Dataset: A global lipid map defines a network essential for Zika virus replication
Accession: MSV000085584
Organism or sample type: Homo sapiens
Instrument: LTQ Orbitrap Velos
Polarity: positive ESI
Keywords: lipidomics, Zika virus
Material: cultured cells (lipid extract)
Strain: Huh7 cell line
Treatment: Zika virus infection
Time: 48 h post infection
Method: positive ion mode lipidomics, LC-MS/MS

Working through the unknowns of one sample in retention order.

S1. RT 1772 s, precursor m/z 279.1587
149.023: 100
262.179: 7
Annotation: Likely formula C16H22O4 ([M+H]+, ion C16H23O4+). Class: Benzene and substituted derivatives. Confidence 0.77.
Peak formulas, by exact mass: 149.023: C8H5O3+
Chance of each structure for C16H22O4 [M+H]+: Dibutyl phthalate, CCCCOC(=O)c1ccccc1C(=O)OCCCC: 0.31 | Diisobutyl phthalate, CC(C)COC(=O)c1ccccc1C(=O)OCC(C)C: 0.09 | Octyl hydrogen phthalate, CCCCCCCCOC(=O)c1ccccc1C(=O)O: 0.06 | MEHP, CCCCC(CC)COC(=O)c1ccccc1C(=O)O: 0.05 | something else: 0.49

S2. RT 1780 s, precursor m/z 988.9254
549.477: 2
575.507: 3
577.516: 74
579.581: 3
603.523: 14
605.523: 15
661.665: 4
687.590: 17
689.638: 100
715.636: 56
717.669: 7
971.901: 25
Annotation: The ion is C63H122NO6+. This scan alone may not settle the call.

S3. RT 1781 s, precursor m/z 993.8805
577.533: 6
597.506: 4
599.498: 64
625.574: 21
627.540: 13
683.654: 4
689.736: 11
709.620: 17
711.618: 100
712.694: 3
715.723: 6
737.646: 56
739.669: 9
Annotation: The ion is C63H118NaO6+. This scan alone may not settle the call.

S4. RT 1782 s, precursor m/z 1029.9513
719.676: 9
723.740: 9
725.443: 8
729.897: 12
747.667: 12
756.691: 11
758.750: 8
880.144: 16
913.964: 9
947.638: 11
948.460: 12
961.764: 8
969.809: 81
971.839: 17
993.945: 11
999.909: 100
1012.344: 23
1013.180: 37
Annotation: The ion is C65H125N2O6+. This ion alone may not settle the call.

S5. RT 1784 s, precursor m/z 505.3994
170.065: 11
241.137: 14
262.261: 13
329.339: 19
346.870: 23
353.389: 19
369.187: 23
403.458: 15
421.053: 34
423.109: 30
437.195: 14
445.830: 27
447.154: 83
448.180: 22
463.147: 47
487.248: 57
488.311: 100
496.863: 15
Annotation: Tentative composition C30H53N2O4+. This scan alone may not settle the call. Much of the strong signal is not assigned to this ion.

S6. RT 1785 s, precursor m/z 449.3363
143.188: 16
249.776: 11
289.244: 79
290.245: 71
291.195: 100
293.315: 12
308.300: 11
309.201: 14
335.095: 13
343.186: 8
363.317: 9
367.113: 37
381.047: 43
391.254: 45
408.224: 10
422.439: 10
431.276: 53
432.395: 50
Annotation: Tentative composition C26H45N2O4+. Much of the strong signal is not assigned to this ion.

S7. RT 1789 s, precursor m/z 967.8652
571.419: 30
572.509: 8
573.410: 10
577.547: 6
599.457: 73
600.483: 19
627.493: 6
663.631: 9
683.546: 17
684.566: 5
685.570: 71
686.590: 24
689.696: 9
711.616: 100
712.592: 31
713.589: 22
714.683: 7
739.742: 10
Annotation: Tentative composition C63H115O6+. This scan alone may not settle the call.

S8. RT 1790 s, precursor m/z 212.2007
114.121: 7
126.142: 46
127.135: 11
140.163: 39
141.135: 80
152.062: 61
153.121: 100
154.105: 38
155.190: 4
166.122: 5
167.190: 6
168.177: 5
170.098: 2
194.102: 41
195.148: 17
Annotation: Tentative composition C13H26NO+. This scan alone may not settle the call. Much of the strong signal is not assigned to this ion.
